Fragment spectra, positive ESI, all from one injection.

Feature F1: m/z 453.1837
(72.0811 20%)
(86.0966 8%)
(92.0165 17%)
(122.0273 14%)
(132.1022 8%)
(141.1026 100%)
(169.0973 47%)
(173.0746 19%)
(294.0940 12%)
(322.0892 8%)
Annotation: Low-mass fragments fit 169.0973 C8H13N2O2+, 141.1026 C7H13N2O+, 132.1022 C6H14NO2+, 86.0966 C5H12N+, 72.0811 C4H10N+. RT 1.6 min.

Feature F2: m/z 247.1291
(86.0966 100%) C5H12N+
(88.0394 61%) C3H6NO2+
(104.0530 20%)
(116.0708 21%) C5H10NO2+
(132.1022 96%) C6H14NO2+
(141.1026 35%) C7H13N2O+
(166.0865 34%) C9H12NO2+ (loss of CH7NO3)
(187.1081 24%) C8H15N2O3+ (loss of C2H4O2)
(201.1239 69%) C9H17N2O3+ (loss of CH2O2)
(212.0921 30%) C10H14NO4+ (loss of H2O + NH3)
Annotation: Likely formula C10H18N2O5 ([M+H]+, ion C10H19N2O5+). Confidence 0.97. RT 0.7 min.
Candidates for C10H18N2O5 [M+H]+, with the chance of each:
  aspartylleucine, CC(C)CC(NC(=O)C(N)CC(=O)O)C(=O)O, p=0.30
  Asp-Ile, CCC(C)C(NC(=O)C(N)CC(=O)O)C(=O)O, p=0.23
  something else, p=0.47

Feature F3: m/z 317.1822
(83.0605 16%) C4H7N2+
(84.0445 13%) C4H6NO+
(86.0965 100%) C5H12N+
(132.1022 66%) C6H14NO2+
(140.0822 14%) C6H10N3O+
(141.0662 33%) C6H9N2O2+
(159.0766 91%) C6H11N2O3+
(168.0770 18%) C7H10N3O2+
(187.0717 35%) C7H11N2O4+
(299.1715 30%) C13H23N4O4+ (loss of H2O)
Annotation: [M+H]+ of C13H24N4O5; a weak lead is Gln-Gly-Leu, CC(C)CC(NC(=O)CNC(=O)C(N)CCC(N)=O)C(=O)O or something close to it. Confidence 0.51. RT 0.9 min.
Candidates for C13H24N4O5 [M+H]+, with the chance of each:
  Gln-Gly-Leu, CC(C)CC(NC(=O)CNC(=O)C(N)CCC(N)=O)C(=O)O, p=0.23
  something else, p=0.77

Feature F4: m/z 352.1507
(84.0446 23%) C4H6NO+
(96.0445 15%) C5H6NO+
(102.0551 38%) C4H8NO2+
(120.0810 92%) C8H10N+
(124.0396 30%) C6H6NO2+
(141.0662 99%) C6H9N2O2+
(159.0766 100%) C6H11N2O3+
(166.0865 81%) C9H12NO2+
(187.0717 54%) C7H11N2O4+
(308.1584 18%)
Annotation: [M+H]+ of C16H21N3O6; a weak lead is Gly-Glu-Phe, NCC(=O)NC(CCC(=O)O)C(=O)NC(Cc1ccccc1)C(=O)O or something close to it. Likely class: Carboxylic acids and derivatives. Confidence 0.67. RT 1.5 min.
Candidates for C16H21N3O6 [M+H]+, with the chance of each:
  Gly-Glu-Phe, NCC(=O)NC(CCC(=O)O)C(=O)NC(Cc1ccccc1)C(=O)O, p=0.67
  Glu-Gly-Phe, NC(CCC(=O)O)C(=O)NCC(=O)NC(Cc1ccccc1)C(=O)O, p=0.04
  something else, p=0.29

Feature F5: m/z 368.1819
(60.0448 4%) C2H6NO+
(72.0811 15%) C4H10N+
(87.0554 7%) C3H7N2O+
(114.0916 7%) C6H12NO+
(136.0761 9%) C8H10NO+
(159.1129 100%) C7H15N2O2+
(160.1162 8%)
(165.0548 8%) C9H9O3+
(182.0816 14%) C9H12NO3+
(187.1081 23%) C8H15N2O3+
Annotation: [M+H]+ of C17H25N3O6; a weak lead is Ser-Val-Tyr, CC(C)C(NC(=O)C(N)CO)C(=O)NC(Cc1ccc(O)cc1)C(=O)O or something close to it. Confidence 0.52. RT 1.2 min.
Candidates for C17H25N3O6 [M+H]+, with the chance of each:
  Ser-Val-Tyr, CC(C)C(NC(=O)C(N)CO)C(=O)NC(Cc1ccc(O)cc1)C(=O)O, p=0.32
  Val-Ser-Tyr, CC(C)C(N)C(=O)NC(CO)C(=O)NC(Cc1ccc(O)cc1)C(=O)O, p=0.09
  something else, p=0.59

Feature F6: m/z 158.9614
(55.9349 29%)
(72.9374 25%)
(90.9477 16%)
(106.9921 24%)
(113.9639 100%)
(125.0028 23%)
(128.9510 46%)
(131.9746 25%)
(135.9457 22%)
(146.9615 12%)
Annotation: Reads as inorganic or metal-containing ion. Confidence 0.80. RT 1.6 min.

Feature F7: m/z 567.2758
(70.0654 68%) C4H8N+
(84.0810 100%) C5H10N+
(120.0811 55%) C8H10N+
(129.1027 49%) C6H13N2O+
(136.0762 52%) C8H10NO+
(321.1533 37%)
(367.1588 74%)
(420.2220 90%)
(466.2258 29%)
(567.2761 99%) C23H40N6NaO9+ (precursor)
Annotation: Tentative composition C23H40N6NaO9+. Another ion of the same compound would help confirm this. Confidence 0.74. RT 0.9 min.

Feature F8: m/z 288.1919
(72.0811 90%) C4H10N+
(86.0966 100%) C5H12N+
(87.0999 5%)
(120.0810 5%) C8H10N+
(131.0819 11%) C5H11N2O2+
(159.0766 6%) C6H11N2O3+
(185.1653 72%) C10H21N2O+
(186.1687 8%)
(189.1238 26%) C8H17N2O3+ (loss of C5H9NO)
(213.1602 28%) C11H21N2O2+ (loss of C2H5NO2)
Annotation: [M+H]+ of C13H25N3O4; a weak lead is Ile-Val-Gly, CCC(C)C(N)C(=O)NC(C(=O)NCC(=O)O)C(C)C or something close to it. Confidence 0.51. RT 0.7 min.
Candidates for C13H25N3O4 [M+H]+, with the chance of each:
  Ile-Val-Gly, CCC(C)C(N)C(=O)NC(C(=O)NCC(=O)O)C(C)C, p=0.43
  Val-Ile-Gly, CCC(C)C(NC(=O)C(N)C(C)C)C(=O)NCC(=O)O, p=0.04
  something else, p=0.53

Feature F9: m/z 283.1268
(72.0811 10%) C4H10N+
(86.0966 9%) C5H12N+
(89.0598 5%) C4H9O2+
(110.0715 9%)
(136.0762 14%) C8H10NO+
(137.0795 11%)
(152.0321 16%) C5H7NNaO3+
(154.0842 9%) C6H13NNaO2+
(170.0427 33%) C5H9NNaO4+
(283.1268 100%) C11H20N2NaO5+ (precursor)
Annotation: Likely formula C11H20N2O5 ([M+Na]+, ion C11H20N2NaO5+). A better scan would help confirm this. Confidence 0.70. RT 0.7 min.

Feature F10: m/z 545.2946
(70.0655 48%) C4H8N+
(74.0603 8%) C3H8NO+
(173.1288 50%) C8H17N2O2+
(201.1239 45%) C9H17N2O3+
(202.1274 5%)
(203.1031 100%) C8H15N2O4+
(204.1066 8%)
(272.1606 34%) C12H22N3O4+
(274.1398 6%) C11H20N3O5+
(343.1977 10%)
Annotation: Likely formula C23H40N6O9 ([M+H]+, ion C23H41N6O9+). Confidence 0.87. RT 0.7 min.
Candidates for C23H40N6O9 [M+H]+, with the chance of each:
  CC(NC(=O)C(NC(=O)C(N)C(C)O)C(C)C)C(=O)NC(C)C(=O)N1CCCC1C(=O)NC(CO)C(=O)O, p=0.46
  something else, p=0.54

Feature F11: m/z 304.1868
(60.0448 5%) C2H6NO+
(72.0810 23%) C4H10N+
(86.0965 2%)
(87.0554 8%) C3H7N2O+
(114.0915 8%) C6H12NO+
(118.0864 4%) C5H12NO2+
(159.1129 100%) C7H15N2O2+
(160.1161 7%)
(187.1080 24%) C8H15N2O3+
(188.1115 2%)
Annotation: [M+H]+ of C13H25N3O5; a weak lead is Ser-Val-Val, CC(C)C(NC(=O)C(NC(=O)C(N)CO)C(C)C)C(=O)O or something close to it. Likely class: Polypeptides. Confidence 0.66. RT 0.8 min.
Candidates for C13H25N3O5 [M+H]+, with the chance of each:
  Ser-Val-Val, CC(C)C(NC(=O)C(NC(=O)C(N)CO)C(C)C)C(=O)O, p=0.66
  something else, p=0.34

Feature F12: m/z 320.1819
(74.0603 9%) C3H8NO+
(86.0965 26%) C5H12N+
(101.0711 16%) C4H9N2O+
(132.1022 5%) C6H14NO2+
(142.1230 5%) C8H16NO+
(143.1182 6%) C7H15N2O+
(175.0716 3%)
(187.1445 100%) C9H19N2O2+
(188.1479 10%)
(215.1392 17%) C10H19N2O3+
Annotation: Likely formula C13H25N3O6 ([M+H]+, ion C13H26N3O6+). Likely class: Polypeptides. Confidence 1.00. RT 0.4 min.
Candidates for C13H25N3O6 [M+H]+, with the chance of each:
  Thr-Leu-Ser, CC(C)CC(NC(=O)C(N)C(C)O)C(=O)NC(CO)C(=O)O, p=0.06
  Thr-Ile-Ser, CCC(C)C(NC(=O)C(N)C(C)O)C(=O)NC(CO)C(=O)O, p=0.04
  something else, p=0.90

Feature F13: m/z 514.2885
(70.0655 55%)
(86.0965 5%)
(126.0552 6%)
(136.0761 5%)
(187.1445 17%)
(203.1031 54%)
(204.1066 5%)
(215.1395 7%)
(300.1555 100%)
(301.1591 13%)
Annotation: Low-mass fragments fit 126.0552 C6H8NO2+, 70.0655 C4H8N+. Commonly read as 70.0655 (proline immonium), though other structures fit. RT 1.2 min.

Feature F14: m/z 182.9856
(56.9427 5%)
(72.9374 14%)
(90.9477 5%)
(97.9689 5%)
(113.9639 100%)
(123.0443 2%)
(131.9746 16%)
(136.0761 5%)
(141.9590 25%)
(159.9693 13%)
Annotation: Reads as inorganic or metal-containing ion. Confidence 0.80. RT 1.5 min.

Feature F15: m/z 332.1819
(72.0811 34%) C4H10N+
(86.0965 74%) C5H12N+
(127.0869 11%) C6H11N2O+
(142.0866 11%) C7H12NO2+
(187.1081 100%) C8H15N2O3+
(187.1444 8%) C9H19N2O2+
(188.1116 10%)
(199.1810 24%) C11H23N2O+
(215.1028 19%) C9H15N2O4+
(227.1755 7%) C12H23N2O2+
Annotation: [M+H]+ of C14H25N3O6; a weak lead is Asp-Val-Val, CC(C)C(NC(=O)C(NC(=O)C(N)CC(=O)O)C(C)C)C(=O)O or something close to it. Likely class: Polypeptides. Confidence 0.63. RT 1.0 min.
Candidates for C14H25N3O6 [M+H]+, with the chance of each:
  Asp-Val-Val, CC(C)C(NC(=O)C(NC(=O)C(N)CC(=O)O)C(C)C)C(=O)O, p=0.63
  something else, p=0.37

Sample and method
Organism: Homo sapiens
MS platform: Q Exactive
Study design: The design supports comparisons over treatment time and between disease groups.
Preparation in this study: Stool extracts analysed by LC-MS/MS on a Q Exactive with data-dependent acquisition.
Sample metadata: material: feces; clinical group: Crohn's disease; time: week 1
Data set: Untargeted Metabolomics Samples UCSD
Keywords: untargeted metabolomics, LCMS
